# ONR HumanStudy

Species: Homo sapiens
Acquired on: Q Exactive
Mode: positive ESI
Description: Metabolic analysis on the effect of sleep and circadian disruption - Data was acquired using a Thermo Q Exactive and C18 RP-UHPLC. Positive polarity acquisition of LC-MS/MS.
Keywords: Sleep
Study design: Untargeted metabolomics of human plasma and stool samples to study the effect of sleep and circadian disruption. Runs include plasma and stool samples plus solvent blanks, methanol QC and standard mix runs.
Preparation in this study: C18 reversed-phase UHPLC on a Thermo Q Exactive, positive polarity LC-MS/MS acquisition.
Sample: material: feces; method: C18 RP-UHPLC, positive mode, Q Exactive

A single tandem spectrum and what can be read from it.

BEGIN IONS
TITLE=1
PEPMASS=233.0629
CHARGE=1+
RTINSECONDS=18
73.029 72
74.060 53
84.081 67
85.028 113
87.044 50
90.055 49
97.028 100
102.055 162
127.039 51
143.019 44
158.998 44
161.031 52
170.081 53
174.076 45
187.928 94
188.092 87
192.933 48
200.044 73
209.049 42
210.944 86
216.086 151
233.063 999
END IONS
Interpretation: By mass alone: 102.055 C4H8NO2+, 90.055 C3H8NO2+, 87.044 C4H7O2+, 74.060 C3H8NO+, 73.029 C3H5O2+. No confident formula. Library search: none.
